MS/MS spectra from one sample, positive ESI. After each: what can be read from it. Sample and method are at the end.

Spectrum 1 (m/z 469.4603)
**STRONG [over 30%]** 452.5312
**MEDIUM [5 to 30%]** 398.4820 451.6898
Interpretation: Tentative composition C30H61O3+. A better scan would help confirm this. Much of the strong signal is not assigned to this ion. RT 61.3 min.

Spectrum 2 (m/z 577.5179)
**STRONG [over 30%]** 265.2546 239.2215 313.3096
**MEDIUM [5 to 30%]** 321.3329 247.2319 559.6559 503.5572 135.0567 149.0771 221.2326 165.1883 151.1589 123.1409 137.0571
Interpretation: Tentative composition C37H69O4+. RT 61.4 min.

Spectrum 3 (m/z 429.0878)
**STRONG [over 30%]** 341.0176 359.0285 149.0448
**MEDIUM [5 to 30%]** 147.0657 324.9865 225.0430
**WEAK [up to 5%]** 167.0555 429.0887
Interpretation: Likely siloxane background ion. RT 61.4 min.

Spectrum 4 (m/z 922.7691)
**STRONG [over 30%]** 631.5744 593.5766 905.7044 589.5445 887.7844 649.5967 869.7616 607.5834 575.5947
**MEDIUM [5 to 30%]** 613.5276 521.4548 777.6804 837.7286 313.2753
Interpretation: Composition C55H104NO9+; not identified further. A better scan would help confirm this. RT 61.4 min.

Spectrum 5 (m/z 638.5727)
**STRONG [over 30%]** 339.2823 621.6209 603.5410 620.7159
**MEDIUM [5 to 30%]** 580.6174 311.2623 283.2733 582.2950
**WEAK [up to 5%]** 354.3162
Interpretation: Tentative composition C39H76NO5+. A better scan would help confirm this. Much of the strong signal is not assigned to this ion. RT 61.6 min.

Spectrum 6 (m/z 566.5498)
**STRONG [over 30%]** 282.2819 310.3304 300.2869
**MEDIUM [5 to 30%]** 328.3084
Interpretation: Composition C36H72NO3+; not identified further. A better scan would help confirm this. RT 61.7 min.

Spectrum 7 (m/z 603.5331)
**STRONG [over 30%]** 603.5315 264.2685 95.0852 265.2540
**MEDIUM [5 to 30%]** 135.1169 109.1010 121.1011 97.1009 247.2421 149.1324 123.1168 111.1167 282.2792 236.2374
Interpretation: Composition C39H71O4+; not identified further. RT 61.7 min.
Peak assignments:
  m/z 603.5315 precursor
  m/z 247.2421 C18H31+
  m/z 149.1324 C11H17+
  m/z 135.1169 C10H15+
  m/z 123.1168 C9H15+
  m/z 121.1011 C9H13+
  m/z 111.1167 C8H15+
  m/z 109.1010 C8H13+
  m/z 97.1009 C7H13+
  m/z 95.0852 C7H11+

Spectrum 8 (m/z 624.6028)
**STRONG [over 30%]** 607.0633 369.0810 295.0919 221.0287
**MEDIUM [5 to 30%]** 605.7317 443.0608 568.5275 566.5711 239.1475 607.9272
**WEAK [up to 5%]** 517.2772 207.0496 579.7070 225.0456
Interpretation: Likely siloxane background ion. A better scan would help confirm this. RT 61.7 min.

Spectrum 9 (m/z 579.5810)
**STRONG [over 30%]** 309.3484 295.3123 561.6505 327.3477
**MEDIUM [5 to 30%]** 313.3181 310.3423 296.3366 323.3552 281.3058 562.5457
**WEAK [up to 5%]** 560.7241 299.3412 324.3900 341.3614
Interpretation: Composition C37H75N2O2+; not identified further. A better scan would help confirm this. Much of the strong signal is not assigned to this ion. RT 61.8 min.

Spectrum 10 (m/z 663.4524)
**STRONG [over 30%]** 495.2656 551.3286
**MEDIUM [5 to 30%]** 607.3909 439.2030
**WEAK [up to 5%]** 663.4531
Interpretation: [M+H]+ of C42H63O4P; probably Tris(2,4-di-tert-butylphenyl)phosphate, CC(C)(C)c1ccc(OP(=O)(Oc2ccc(C(C)(C)C)cc2C(C)(C)C)Oc2ccc(C(C)(C)C)cc2C(C)(C)C)c(C(C)(C)C)c1 or a near isomer. Likely class: Organic phosphoric acids and derivatives. RT 61.8 min.
Structure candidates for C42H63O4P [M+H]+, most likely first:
  Tris(2,4-di-tert-butylphenyl)phosphate, CC(C)(C)c1ccc(OP(=O)(Oc2ccc(C(C)(C)C)cc2C(C)(C)C)Oc2ccc(C(C)(C)C)cc2C(C)(C)C)c(C(C)(C)C)c1 0.40
  tris(3,5-ditert-butylphenyl) phosphate, CC(C)(C)c1cc(OP(=O)(Oc2cc(C(C)(C)C)cc(C(C)(C)C)c2)Oc2cc(C(C)(C)C)cc(C(C)(C)C)c2)cc(C(C)(C)C)c1 0.04
  none of these 0.56
Peak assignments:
  m/z 663.4531 precursor
  m/z 607.3909 C38H56O4P+ (C4H8 lost)
  m/z 551.3286 C34H48O4P+
  m/z 495.2656 C30H40O4P+
  m/z 439.2030 C26H32O4P+

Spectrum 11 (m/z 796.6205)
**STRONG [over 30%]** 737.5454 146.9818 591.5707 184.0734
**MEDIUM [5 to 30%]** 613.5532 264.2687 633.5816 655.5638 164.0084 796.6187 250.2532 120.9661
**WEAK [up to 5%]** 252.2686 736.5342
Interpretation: Tentative composition C44H88NNaO7P+. Likely class: Glycerophospholipids. RT 61.9 min.
Peak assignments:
  m/z 796.6187 precursor
  m/z 737.5454 C41H79NaO7P+ (C3H9N lost)
  m/z 633.5816 C41H77O4+
  m/z 264.2687 C18H34N+
  m/z 252.2686 C17H34N+
  m/z 250.2532 C17H32N+
  m/z 164.0084 C2H8NNaO4P+
  m/z 146.9818 C2H5NaO4P+

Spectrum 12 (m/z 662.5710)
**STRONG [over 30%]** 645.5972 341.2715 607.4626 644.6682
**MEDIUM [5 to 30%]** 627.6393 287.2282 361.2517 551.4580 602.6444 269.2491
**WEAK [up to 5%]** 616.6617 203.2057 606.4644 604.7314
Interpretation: Tentative composition C41H76NO5+. Much of the strong signal is not assigned to this ion. RT 61.9 min.

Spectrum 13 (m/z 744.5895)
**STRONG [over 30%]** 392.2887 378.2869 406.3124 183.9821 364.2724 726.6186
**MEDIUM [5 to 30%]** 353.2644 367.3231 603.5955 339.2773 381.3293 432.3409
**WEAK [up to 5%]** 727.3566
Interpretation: Tentative composition C42H83NO7P+. A better scan would help confirm this. RT 62.0 min.

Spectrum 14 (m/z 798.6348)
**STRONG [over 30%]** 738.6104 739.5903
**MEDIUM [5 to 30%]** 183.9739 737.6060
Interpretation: Tentative composition C46H89NO7P+. A better scan would help confirm this. RT 62.1 min.

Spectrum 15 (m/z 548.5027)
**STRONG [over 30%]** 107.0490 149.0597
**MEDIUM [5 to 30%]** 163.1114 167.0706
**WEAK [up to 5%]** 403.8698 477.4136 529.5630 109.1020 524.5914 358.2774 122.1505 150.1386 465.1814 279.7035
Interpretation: [M+NH4]+ of C35H62O3; probably Irganox 1076, CCCCCCCCCCCCCCCCCCOC(=O)CCc1cc(C(C)(C)C)c(O)c(C(C)(C)C)c1 or a near isomer. Likely class: Fatty Acyls. RT 62.1 min.
Structure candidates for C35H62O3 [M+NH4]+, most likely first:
  Irganox 1076, CCCCCCCCCCCCCCCCCCOC(=O)CCc1cc(C(C)(C)C)c(O)c(C(C)(C)C)c1 0.80
  none of these 0.20
Peak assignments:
  m/z 167.0706 C9H11O3+
  m/z 163.1114 C11H15O+
  m/z 149.0597 C9H9O2+
  m/z 107.0490 C7H7O+

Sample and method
Organism: Homo sapiens
Acquired on: LTQ Orbitrap Velos
Study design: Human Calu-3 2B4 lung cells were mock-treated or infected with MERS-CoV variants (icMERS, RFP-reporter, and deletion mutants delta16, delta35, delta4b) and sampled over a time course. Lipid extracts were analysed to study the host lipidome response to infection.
Time: 18 hours
Treatment: MERS-CoV delta4b mutant infection
Material: Calu-3 2B4 cells
Method: lipidomics, positive mode
Data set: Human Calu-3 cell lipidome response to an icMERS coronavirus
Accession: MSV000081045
